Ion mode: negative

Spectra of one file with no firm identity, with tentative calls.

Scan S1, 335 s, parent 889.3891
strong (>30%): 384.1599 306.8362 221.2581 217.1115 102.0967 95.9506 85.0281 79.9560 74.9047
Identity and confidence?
Tentative composition C42H65O18S-. This scan alone may not settle the call. Much of the strong signal is not assigned to this ion.

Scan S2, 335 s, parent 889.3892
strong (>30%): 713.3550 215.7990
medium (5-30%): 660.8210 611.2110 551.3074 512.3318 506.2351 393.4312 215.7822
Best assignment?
Mass differences fit C6H8O6 to 713.3550. Tentative composition C42H65O18S-. Confidence 0.54.

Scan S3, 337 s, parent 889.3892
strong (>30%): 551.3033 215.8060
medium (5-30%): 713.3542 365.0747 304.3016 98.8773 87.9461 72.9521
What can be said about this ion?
Mass differences fit C6H8O6 to 713.3542. Tentative composition C42H65O18S-. Much of the strong signal is not assigned to this ion.

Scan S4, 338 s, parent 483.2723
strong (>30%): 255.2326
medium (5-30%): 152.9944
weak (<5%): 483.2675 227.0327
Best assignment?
Tentatively the lipid LPG 16:0 (C22H45O9P, [M-H]-). Confidence 0.65.

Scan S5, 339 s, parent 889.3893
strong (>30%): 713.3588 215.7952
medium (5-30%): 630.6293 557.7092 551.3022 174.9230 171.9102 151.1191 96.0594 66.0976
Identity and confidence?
Mass differences fit C6H8O6 to 713.3588. Tentative composition C42H65O18S-.

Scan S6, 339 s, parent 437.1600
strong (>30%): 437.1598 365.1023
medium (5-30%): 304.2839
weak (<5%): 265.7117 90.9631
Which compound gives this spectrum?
Tentative composition C25H25O7-. Confidence 0.59.
Candidates for C25H26O7 [M-H]-, with the chance of each: CC(C)=CCc1c2c(c(O)c3c(=O)c(-c4ccc(O)c(O)c4)coc13)CC(C(C)(C)O)O2 0.12; something else 0.88

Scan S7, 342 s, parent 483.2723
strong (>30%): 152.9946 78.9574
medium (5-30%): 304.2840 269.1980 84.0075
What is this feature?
Tentative composition C22H44O9P-.

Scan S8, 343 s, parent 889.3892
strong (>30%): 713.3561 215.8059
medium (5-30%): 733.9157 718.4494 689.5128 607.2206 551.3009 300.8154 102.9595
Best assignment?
Mass differences fit C6H8O6 to 713.3561. Tentative composition C42H65O18S-. Confidence 0.54.

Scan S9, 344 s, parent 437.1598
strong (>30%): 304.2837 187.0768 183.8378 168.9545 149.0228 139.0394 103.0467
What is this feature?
Composition C25H25O7-; not identified further. This scan alone may not settle the call. Much of the strong signal is not assigned to this ion.

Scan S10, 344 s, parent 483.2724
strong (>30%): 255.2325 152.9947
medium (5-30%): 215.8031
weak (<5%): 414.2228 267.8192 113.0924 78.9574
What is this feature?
Fragments: 255.2325 C16H31O2-, 152.9947 C3H6O5P-. Tentatively the lipid LPG 16:0 (C22H45O9P, [M-H]-). Confidence 0.62.

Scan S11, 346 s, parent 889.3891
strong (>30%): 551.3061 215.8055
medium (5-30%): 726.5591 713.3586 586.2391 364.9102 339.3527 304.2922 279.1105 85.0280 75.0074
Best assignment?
Tentative composition C42H65O18S-.

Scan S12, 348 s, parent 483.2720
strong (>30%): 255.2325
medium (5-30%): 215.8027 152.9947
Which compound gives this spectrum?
Assigned ions: 255.2325 C16H31O2-, 152.9947 C3H6O5P-. Tentatively the lipid LPG 16:0 (C22H45O9P, [M-H]-). Confidence 0.63.

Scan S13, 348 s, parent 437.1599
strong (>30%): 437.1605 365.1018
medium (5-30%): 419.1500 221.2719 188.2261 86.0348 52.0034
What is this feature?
Ion C25H25O7-, likely [M-H]- of C25H26O7; structure open. Confidence 0.88.
Candidates for C25H26O7 [M-H]-, with the chance of each: CC(C)=CCc1c2c(c(O)c3c(=O)c(-c4ccc(O)c(O)c4)coc13)CC(C(C)(C)O)O2 0.13; something else 0.87

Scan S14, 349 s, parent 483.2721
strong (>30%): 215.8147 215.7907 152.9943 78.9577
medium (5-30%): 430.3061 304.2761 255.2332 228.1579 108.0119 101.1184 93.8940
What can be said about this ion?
Ion C22H44O9P-, likely [M-H]- of C22H45O9P; structure open. Class: Glycerophospholipids. This scan alone may not settle the call. Confidence 0.90.

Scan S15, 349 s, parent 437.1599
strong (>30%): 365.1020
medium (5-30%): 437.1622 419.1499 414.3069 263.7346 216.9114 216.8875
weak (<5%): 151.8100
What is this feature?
Ion C25H25O7-, likely [M-H]- of C25H26O7; structure open. This scan alone may not settle the call. Confidence 0.83.
Candidates for C25H26O7 [M-H]-, with the chance of each: CC(C)=CCc1c2c(c(O)c3c(=O)c(-c4ccc(O)c(O)c4)coc13)CC(C(C)(C)O)O2 0.11; something else 0.89

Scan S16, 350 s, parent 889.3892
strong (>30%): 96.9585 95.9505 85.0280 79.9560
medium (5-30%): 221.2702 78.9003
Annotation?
Tentative composition C42H65O18S-. Much of the strong signal is not assigned to this ion.

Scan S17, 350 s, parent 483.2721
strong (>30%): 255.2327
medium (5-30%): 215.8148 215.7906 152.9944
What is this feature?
Tentatively the lipid LPG 16:0 (C22H45O9P, [M-H]-). Confidence 0.64.

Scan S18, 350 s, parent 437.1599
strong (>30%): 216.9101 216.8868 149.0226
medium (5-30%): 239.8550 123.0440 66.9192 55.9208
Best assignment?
Composition C25H25O7-; not identified further. This scan alone may not settle the call. Much of the strong signal is not assigned to this ion.

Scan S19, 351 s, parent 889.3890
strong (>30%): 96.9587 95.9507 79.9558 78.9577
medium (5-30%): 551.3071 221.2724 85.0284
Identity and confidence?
Assigned ions: 551.3071 C26H47O12-, 96.9587 HO4S-, 85.0284 C4H5O2-. Tentative composition C42H65O18S-. Much of the strong signal is not assigned to this ion.
